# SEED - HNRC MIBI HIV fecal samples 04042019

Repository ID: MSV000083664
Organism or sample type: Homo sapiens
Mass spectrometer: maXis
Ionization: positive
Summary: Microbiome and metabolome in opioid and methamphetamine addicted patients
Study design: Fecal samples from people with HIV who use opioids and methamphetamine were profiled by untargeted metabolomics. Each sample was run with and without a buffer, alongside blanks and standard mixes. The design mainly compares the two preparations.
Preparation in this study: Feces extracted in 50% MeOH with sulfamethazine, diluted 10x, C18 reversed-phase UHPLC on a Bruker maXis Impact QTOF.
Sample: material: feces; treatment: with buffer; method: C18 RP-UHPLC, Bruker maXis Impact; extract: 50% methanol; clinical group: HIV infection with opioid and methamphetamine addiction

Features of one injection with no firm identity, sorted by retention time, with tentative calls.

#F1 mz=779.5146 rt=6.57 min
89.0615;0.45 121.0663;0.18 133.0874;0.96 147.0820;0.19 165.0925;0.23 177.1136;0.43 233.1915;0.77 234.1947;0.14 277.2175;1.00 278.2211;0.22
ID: Tentative composition C40H75O14+. Estimated probability 0.90.
Peaks: m/z 277.2175 C18H29O2+ | m/z 233.1915 C16H25O+ | m/z 177.1136 C8H17O4+ | m/z 165.0925 C10H13O2+ | m/z 147.0820 C10H11O+ | m/z 133.0874 C6H13O3+ | m/z 121.0663 C8H9O+

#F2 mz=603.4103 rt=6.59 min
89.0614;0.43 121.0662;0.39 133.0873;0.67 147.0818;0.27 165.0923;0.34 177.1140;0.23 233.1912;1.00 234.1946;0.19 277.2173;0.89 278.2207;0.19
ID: [M+H]+ of C32H58O10; best candidate, uncertain: Igepal CA, CC(C)(C)CC(C)(C)c1ccc(OCCOCCOCCOCCOCCOCCOCCOCCOCCO)cc1. Class: Benzene and substituted derivatives. Estimated probability 0.55.
Possible structures for C32H58O10 [M+H]+ (probability): 55% Igepal CA, CC(C)(C)CC(C)(C)c1ccc(OCCOCCOCCOCCOCCOCCOCCOCCOCCO)cc1 | 45% other
Peaks: m/z 277.2173 C18H29O2+ | m/z 233.1912 C16H25O+ | m/z 177.1140 C8H17O4+ | m/z 165.0923 C10H13O2+ | m/z 147.0818 C10H11O+ | m/z 133.0873 C6H13O3+ | m/z 121.0662 C8H9O+ | m/z 89.0614 C4H9O2+

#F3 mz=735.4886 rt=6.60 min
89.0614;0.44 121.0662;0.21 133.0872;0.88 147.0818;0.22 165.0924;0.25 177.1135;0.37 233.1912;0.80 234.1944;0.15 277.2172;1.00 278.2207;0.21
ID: [M+H]+ of C38H70O13; a weak lead is CCCCCCCCc1ccc(OCCOCCOCCOCCOCCOCCOCCOCCOCCOCCOCCOCCO)cc1 or something close to it. Estimated probability 0.51.
Possible structures for C38H70O13 [M+H]+ (probability): 30% CC(C)(C)CC(C)(C)c1ccc(OCCOCCOCCOCCOCCOCCOCCOCCOCCOCCOCCOCCO)cc1 | 16% CCCCCCCCc1ccc(OCCOCCOCCOCCOCCOCCOCCOCCOCCOCCOCCOCCO)cc1 | 54% other
Peaks: m/z 277.2172 C18H29O2+ | m/z 233.1912 C16H25O+ | m/z 177.1135 C8H17O4+ | m/z 165.0924 C10H13O2+ | m/z 147.0818 C10H11O+ | m/z 133.0872 C6H13O3+ | m/z 121.0662 C8H9O+ | m/z 89.0614 C4H9O2+

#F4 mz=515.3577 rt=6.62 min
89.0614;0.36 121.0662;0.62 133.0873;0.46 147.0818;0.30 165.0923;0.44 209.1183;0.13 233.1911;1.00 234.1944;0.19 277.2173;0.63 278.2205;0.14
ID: [M+H]+ of C28H50O8; best candidate, uncertain: CC(C)(C)CC(C)(C)c1ccc(OCCOCCOCCOCCOCCOCCOCCO)cc1. Class: Benzene and substituted derivatives. Estimated probability 0.65.
Possible structures for C28H50O8 [M+H]+ (probability): 65% CC(C)(C)CC(C)(C)c1ccc(OCCOCCOCCOCCOCCOCCOCCO)cc1 | 3% CCCCCCCCc1ccc(OCCOCCOCCOCCOCCOCCOCCO)cc1 | 32% other
Peaks: m/z 277.2173 C18H29O2+ | m/z 233.1911 C16H25O+ | m/z 209.1183 C12H17O3+ | m/z 165.0923 C10H13O2+ | m/z 147.0818 C10H11O+ | m/z 121.0662 C8H9O+

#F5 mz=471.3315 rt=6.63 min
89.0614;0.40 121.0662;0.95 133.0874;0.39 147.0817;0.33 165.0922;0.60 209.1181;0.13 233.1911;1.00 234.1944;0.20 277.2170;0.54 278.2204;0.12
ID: [M+H]+ of C26H46O7; best candidate, uncertain: CC(C)(C)CC(C)(C)c1ccc(OCCOCCOCCOCCOCCOCCO)cc1. Class: Benzene and substituted derivatives. Estimated probability 0.64.
Possible structures for C26H46O7 [M+H]+ (probability): 64% CC(C)(C)CC(C)(C)c1ccc(OCCOCCOCCOCCOCCOCCO)cc1 | 36% other
Peaks: m/z 277.2170 C18H29O2+ | m/z 233.1911 C16H25O+ | m/z 209.1181 C12H17O3+ | m/z 165.0922 C10H13O2+ | m/z 147.0817 C10H11O+ | m/z 121.0662 C8H9O+

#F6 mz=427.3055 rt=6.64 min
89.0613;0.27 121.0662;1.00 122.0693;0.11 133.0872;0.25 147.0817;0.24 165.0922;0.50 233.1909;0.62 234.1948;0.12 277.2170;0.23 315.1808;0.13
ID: [M+H]+ of C24H42O6, probably CC(C)(C)CC(C)(C)c1ccc(OCCOCCOCCOCCOCCO)cc1. Estimated probability 0.72.
Possible structures for C24H42O6 [M+H]+ (probability): 72% CC(C)(C)CC(C)(C)c1ccc(OCCOCCOCCOCCOCCO)cc1 | 3% CCCCCC(C)(C)c1ccc(OCCOCCOCCOCCOCCO)cc1 | 25% other
Peaks: m/z 315.1808 C16H27O6+ (*c1ccc(OCCOCCOCCOCCOCCO)cc1) | m/z 277.2170 C18H29O2+ (*CCOCCOc1ccc(C(C)(C)CC(C)(C)C)cc1) | m/z 233.1909 C16H25O+ (*CCOc1ccc(C(C)(C)CC(C)(C)C)cc1) | m/z 165.0922 C10H13O2+ | m/z 147.0817 C10H11O+ | m/z 121.0662 C8H9O+

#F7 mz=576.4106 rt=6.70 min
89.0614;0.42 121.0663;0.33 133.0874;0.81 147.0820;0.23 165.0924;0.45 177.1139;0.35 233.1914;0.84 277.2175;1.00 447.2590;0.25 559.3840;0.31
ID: [M+NH4]+ of C30H54O9; best candidate, uncertain: Anapoe-X-114, CC(C)(C)CC(C)(C)c1ccc(OCCOCCOCCOCCOCCOCCOCCOCCO)cc1. Class: Benzene and substituted derivatives. Estimated probability 0.59.
Possible structures for C30H54O9 [M+NH4]+ (probability): 59% Anapoe-X-114, CC(C)(C)CC(C)(C)c1ccc(OCCOCCOCCOCCOCCOCCOCCOCCO)cc1 | 41% other
Peaks: m/z 277.2175 C18H29O2+ | m/z 233.1914 C16H25O+ | m/z 177.1139 C8H17O4+ | m/z 165.0924 C10H13O2+ | m/z 147.0820 C10H11O+ | m/z 133.0874 C6H13O3+ | m/z 121.0663 C8H9O+ | m/z 89.0614 C4H9O2+

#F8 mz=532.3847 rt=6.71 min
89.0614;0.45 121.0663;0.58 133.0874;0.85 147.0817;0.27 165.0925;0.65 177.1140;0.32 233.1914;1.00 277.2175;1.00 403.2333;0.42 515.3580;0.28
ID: [M+NH4]+ of C28H50O8, probably CC(C)(C)CC(C)(C)c1ccc(OCCOCCOCCOCCOCCOCCOCCO)cc1. Class: Benzene and substituted derivatives. Estimated probability 0.76.
Possible structures for C28H50O8 [M+NH4]+ (probability): 76% CC(C)(C)CC(C)(C)c1ccc(OCCOCCOCCOCCOCCOCCOCCO)cc1 | 24% other
Peaks: m/z 403.2333 C20H35O8+ (*c1ccc(OCCOCCOCCOCCOCCOCCOCCO)cc1) | m/z 277.2175 C18H29O2+ (*CCOCCOc1ccc(C(C)(C)CC(C)(C)C)cc1) | m/z 233.1914 C16H25O+ (*CCOc1ccc(C(C)(C)CC(C)(C)C)cc1) | m/z 165.0925 C10H13O2+ | m/z 147.0817 C10H11O+ | m/z 121.0663 C8H9O+

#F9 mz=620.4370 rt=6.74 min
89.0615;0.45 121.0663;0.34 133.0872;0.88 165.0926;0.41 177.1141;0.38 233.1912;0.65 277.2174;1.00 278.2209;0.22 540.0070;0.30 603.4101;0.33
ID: [M+NH4]+ of C32H58O10; best candidate, uncertain: Igepal CA, CC(C)(C)CC(C)(C)c1ccc(OCCOCCOCCOCCOCCOCCOCCOCCOCCO)cc1. Class: Benzene and substituted derivatives. Estimated probability 0.56.
Possible structures for C32H58O10 [M+NH4]+ (probability): 56% Igepal CA, CC(C)(C)CC(C)(C)c1ccc(OCCOCCOCCOCCOCCOCCOCCOCCOCCO)cc1 | 13% CCCCCCCCc1ccc(OCCOCCOCCOCCOCCOCCOCCOCCOCCO)cc1 | 31% other
Peaks: m/z 277.2174 C18H29O2+ | m/z 233.1912 C16H25O+ | m/z 177.1141 C8H17O4+ | m/z 165.0926 C10H13O2+ | m/z 133.0872 C6H13O3+ | m/z 121.0663 C8H9O+

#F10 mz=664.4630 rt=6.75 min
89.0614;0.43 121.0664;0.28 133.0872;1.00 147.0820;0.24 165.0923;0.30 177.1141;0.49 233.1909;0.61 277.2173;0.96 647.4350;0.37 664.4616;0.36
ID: [M+NH4]+ of C34H62O11; a weak lead is Oxtoxynol-10, CC(C)(C)CC(C)(C)c1ccc(OCCOCCOCCOCCOCCOCCOCCOCCOCCOCCO)cc1 or something close to it. Estimated probability 0.52.
Possible structures for C34H62O11 [M+NH4]+ (probability): 42% Oxtoxynol-10, CC(C)(C)CC(C)(C)c1ccc(OCCOCCOCCOCCOCCOCCOCCOCCOCCOCCO)cc1 | 10% CCCCCCCCc1ccc(OCCOCCOCCOCCOCCOCCOCCOCCOCCOCCO)cc1 | 4% CCCCCC(C)(C)c1ccc(OCCOCCOCCOCCOCCOCCOCCOCCOCCOCCO)cc1 | 44% other
Peaks: m/z 664.4616 C34H66NO11+ (precursor) | m/z 277.2173 C18H29O2+ | m/z 233.1909 C16H25O+ | m/z 177.1141 C8H17O4+ | m/z 165.0923 C10H13O2+ | m/z 147.0820 C10H11O+ | m/z 133.0872 C6H13O3+ | m/z 121.0664 C8H9O+ | m/z 89.0614 C4H9O2+

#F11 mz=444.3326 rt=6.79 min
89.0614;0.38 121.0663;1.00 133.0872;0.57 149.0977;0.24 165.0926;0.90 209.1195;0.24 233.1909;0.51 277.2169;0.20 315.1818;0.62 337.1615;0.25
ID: [M+NH4]+ of C24H42O6; best candidate, uncertain: CC(C)(C)CC(C)(C)c1ccc(OCCOCCOCCOCCOCCO)cc1. Estimated probability 0.67.
Possible structures for C24H42O6 [M+NH4]+ (probability): 67% CC(C)(C)CC(C)(C)c1ccc(OCCOCCOCCOCCOCCO)cc1 | 4% CCCCCC(C)(C)c1ccc(OCCOCCOCCOCCOCCO)cc1 | 29% other
Peaks: m/z 315.1818 C16H27O6+ | m/z 233.1909 C16H25O+ | m/z 209.1195 C12H17O3+ | m/z 165.0926 C10H13O2+ | m/z 149.0977 C10H13O+ | m/z 121.0663 C8H9O+

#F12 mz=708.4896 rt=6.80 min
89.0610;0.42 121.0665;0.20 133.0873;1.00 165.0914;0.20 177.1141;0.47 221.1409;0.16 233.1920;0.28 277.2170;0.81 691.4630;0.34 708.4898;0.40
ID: [M+NH4]+ of C36H66O12; a weak lead is Octoxynol-11, CC(C)(C)CC(C)(C)c1ccc(OCCOCCOCCOCCOCCOCCOCCOCCOCCOCCOCCO)cc1 or something close to it. Estimated probability 0.51.
Possible structures for C36H66O12 [M+NH4]+ (probability): 37% Octoxynol-11, CC(C)(C)CC(C)(C)c1ccc(OCCOCCOCCOCCOCCOCCOCCOCCOCCOCCOCCO)cc1 | 11% CCCCCCCCc1ccc(OCCOCCOCCOCCOCCOCCOCCOCCOCCOCCOCCO)cc1 | 52% other
Peaks: m/z 708.4898 C36H70NO12+ (precursor) | m/z 277.2170 C18H29O2+ | m/z 233.1920 C16H25O+ | m/z 221.1409 C10H21O5+ | m/z 177.1141 C8H17O4+ | m/z 165.0914 C10H13O2+ | m/z 133.0873 C6H13O3+ | m/z 121.0665 C8H9O+ | m/z 89.0610 C4H9O2+

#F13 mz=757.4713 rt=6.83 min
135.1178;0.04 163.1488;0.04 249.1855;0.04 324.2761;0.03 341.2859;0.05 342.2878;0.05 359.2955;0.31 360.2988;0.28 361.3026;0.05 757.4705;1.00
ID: By mass alone: 163.1488 C12H19+, 135.1178 C10H15+.

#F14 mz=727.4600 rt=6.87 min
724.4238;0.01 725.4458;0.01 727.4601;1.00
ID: Tentative composition C37H68NaO12+. Another ion of the same compound would help confirm this.

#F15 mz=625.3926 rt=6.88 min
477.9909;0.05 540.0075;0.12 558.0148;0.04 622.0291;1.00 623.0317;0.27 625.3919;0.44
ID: The ion is C32H58NaO10+. Another ion of the same compound would help confirm this. Some main peaks are unassigned, so the spectrum may be mixed.

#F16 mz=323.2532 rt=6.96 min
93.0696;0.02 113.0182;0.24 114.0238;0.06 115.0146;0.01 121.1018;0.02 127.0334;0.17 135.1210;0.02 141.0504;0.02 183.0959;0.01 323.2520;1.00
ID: Candidate ion formulas, none certain: C19H35N2S+ 0.17. By mass alone: 121.1018 C9H13+.

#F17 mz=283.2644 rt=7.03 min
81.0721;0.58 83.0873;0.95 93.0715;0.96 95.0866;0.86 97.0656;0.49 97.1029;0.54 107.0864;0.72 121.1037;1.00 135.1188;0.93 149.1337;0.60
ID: Likely formula C18H34O2 ([M+H]+, ion C18H35O2+). Class: Fatty Acyls. Estimated probability 0.85.
Peaks: m/z 149.1337 C11H17+ | m/z 135.1188 C10H15+ | m/z 107.0864 C8H11+ | m/z 97.1029 C7H13+ | m/z 97.0656 C6H9O+ | m/z 95.0866 C7H11+ | m/z 93.0715 C7H9+

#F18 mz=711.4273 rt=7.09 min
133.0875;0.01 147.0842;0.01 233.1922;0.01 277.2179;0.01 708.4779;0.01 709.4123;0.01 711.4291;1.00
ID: Likely formula C36H64O12 ([M+Na]+, ion C36H64NaO12+). Another ion of the same compound would help confirm this. Estimated probability 0.85.
Peaks: m/z 711.4291 C36H64NaO12+ (precursor) | m/z 277.2179 C18H29O2+ | m/z 233.1922 C16H25O+ | m/z 133.0875 C6H13O3+

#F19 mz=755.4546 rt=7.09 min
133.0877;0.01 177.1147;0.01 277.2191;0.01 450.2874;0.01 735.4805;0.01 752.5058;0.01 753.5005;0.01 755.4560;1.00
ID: Likely formula C38H68O13 ([M+Na]+, ion C38H68NaO13+). Another ion of the same compound would help confirm this. Estimated probability 0.78.
Peaks: m/z 755.4560 C38H68NaO13+ (precursor) | m/z 277.2191 C18H29O2+ | m/z 177.1147 C8H17O4+ | m/z 133.0877 C6H13O3+

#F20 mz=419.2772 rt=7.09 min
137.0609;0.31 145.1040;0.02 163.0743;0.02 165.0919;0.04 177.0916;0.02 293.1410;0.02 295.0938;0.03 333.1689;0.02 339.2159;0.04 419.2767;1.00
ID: Tentative composition C23H40NaO5+. This scan alone may not settle the call. Estimated probability 0.72.
Peaks: m/z 419.2767 C23H40NaO5+ (precursor) | m/z 339.2159 C17H32NaO5+ | m/z 333.1689 C17H26NaO5+ | m/z 177.0916 C11H13O2+ | m/z 165.0919 C10H13O2+ | m/z 163.0743 C8H12NaO2+ | m/z 137.0609 C8H9O2+

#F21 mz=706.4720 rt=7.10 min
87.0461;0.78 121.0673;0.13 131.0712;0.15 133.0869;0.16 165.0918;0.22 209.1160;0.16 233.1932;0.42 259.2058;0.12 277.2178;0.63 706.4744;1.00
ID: Likely formula C36H64O12 ([M+NH4]+, ion C36H68NO12+). Estimated probability 0.97.
Possible structures for C36H64O12 [M+NH4]+ (probability): 20% CCCCCCCCc1ccc(OCCOCCOCCOCCOCCOCCOCCOCCOCCOCCOC(C)=O)cc1 | 13% CC(=O)OCCOCCOCCOCCOCCOCCOCCOCCOCCOCCOc1ccc(C(C)(C)CC(C)(C)C)cc1 (in silico) | 67% other
Peaks: m/z 706.4744 C36H68NO12+ (precursor) | m/z 277.2178 C18H29O2+ | m/z 259.2058 C18H27O+ | m/z 233.1932 C16H25O+ | m/z 165.0918 C10H13O2+ | m/z 133.0869 C6H13O3+ | m/z 131.0712 C6H11O3+

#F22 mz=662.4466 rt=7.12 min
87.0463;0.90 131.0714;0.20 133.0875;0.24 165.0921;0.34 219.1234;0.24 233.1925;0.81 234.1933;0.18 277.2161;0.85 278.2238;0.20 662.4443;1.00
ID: By mass alone: 133.0875 C6H13O3+.

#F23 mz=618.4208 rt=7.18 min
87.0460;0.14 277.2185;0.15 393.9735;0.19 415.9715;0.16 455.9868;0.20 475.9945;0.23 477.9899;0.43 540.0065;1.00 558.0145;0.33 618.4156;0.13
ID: The ion is C32H60NO10+. Some main peaks are unassigned, so the spectrum may be mixed.

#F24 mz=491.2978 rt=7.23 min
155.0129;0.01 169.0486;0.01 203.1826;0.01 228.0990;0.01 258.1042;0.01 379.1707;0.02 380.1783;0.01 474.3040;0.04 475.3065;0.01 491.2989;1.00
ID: The ion is C26H44NaO7+. This scan alone may not settle the call.

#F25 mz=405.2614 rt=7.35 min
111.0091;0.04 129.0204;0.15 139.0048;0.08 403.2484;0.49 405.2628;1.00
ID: Likely formula C22H38O5 ([M+Na]+, ion C22H38NaO5+).

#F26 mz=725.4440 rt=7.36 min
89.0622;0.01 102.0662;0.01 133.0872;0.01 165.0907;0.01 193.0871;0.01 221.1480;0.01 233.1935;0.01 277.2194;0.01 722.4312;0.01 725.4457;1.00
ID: Tentative composition C43H67O5P2+. This scan alone may not settle the call.

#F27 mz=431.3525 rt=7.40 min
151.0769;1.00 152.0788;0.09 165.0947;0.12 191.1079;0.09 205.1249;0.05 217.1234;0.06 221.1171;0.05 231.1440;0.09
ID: Likely formula C28H46O3 ([M+H]+, ion C28H47O3+). Class: Prenol lipids. Estimated probability 0.83.
Possible structures for C28H46O3 [M+H]+ (probability): 8% Cc1c(O)cc2c(c1C)OC(C)(C(=O)CCC(C)CCCC(C)CCCC(C)C)CC2 (in silico) | 4% Cc1c(O)cc2c(c1C)OC(C)(CCCC(C)CCCC(C)CCCC(C)C)CC2=O | 88% other
Peaks: m/z 217.1234 C14H17O2+ | m/z 205.1249 C13H17O2+ | m/z 191.1079 C12H15O2+ | m/z 151.0769 C9H11O2+

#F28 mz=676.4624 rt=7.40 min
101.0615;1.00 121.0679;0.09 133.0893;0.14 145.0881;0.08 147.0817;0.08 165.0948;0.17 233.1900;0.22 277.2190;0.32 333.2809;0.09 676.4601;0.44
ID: Likely formula C35H62O11 ([M+NH4]+, ion C35H66NO11+). This scan alone may not settle the call. Estimated probability 0.89.
Peaks: m/z 676.4601 C35H66NO11+ (precursor) | m/z 333.2809 C22H37O2+ | m/z 277.2190 C18H29O2+ | m/z 147.0817 C10H11O+ | m/z 145.0881 C7H13O3+ | m/z 101.0615 C5H9O2+

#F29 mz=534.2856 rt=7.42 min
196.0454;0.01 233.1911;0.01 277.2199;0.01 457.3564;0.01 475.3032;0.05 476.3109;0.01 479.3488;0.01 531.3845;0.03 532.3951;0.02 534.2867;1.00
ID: Tentative composition C27H45NNaO6S+. This scan alone may not settle the call.

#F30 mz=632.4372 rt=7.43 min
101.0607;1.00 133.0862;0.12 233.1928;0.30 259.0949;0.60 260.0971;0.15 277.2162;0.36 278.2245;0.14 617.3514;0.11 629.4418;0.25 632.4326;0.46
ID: [M+NH4]+ of C33H58O10; a weak lead is CCCCCCCCc1ccc(OCCOCCOCCOCCOCCOCCOCCOCCC(=O)OCC)cc1 or something close to it. Estimated probability 0.50.
Possible structures for C33H58O10 [M+NH4]+ (probability): 8% CCC(=O)OCCOCCOCCOCCOCCOCCOCCOCCOc1ccc(C(C)(C)CC(C)(C)C)cc1 (in silico) | 3% CCCCCCCCc1ccc(OCCOCCOCCOCCOCCOCCOCCOCCC(=O)OCC)cc1 | 89% other
Peaks: m/z 278.2245 C18H30O2+• | m/z 233.1928 C16H25O+ | m/z 133.0862 C6H13O3+ | m/z 101.0607 C5H9O2+

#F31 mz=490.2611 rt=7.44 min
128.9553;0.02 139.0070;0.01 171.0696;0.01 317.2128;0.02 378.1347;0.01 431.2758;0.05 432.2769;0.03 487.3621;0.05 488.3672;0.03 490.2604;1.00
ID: Tentative composition C25H41NNaO5S+. Another ion of the same compound would help confirm this.

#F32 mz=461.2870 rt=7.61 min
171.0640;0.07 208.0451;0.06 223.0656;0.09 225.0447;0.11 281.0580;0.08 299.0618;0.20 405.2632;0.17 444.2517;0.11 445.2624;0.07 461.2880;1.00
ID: Reads as siloxane background ion. This scan alone may not settle the call. Estimated probability 0.93.

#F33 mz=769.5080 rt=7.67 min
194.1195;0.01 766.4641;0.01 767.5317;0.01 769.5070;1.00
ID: Tentative composition C40H74NaO12+. Another ion of the same compound would help confirm this.

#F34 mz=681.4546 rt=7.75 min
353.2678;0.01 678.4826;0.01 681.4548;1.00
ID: Likely formula C36H66O10 ([M+Na]+, ion C36H66NaO10+). Another ion of the same compound would help confirm this. Estimated probability 0.80.
Peaks: m/z 681.4548 C36H66NaO10+ (precursor) | m/z 353.2678 C19H38NaO4+
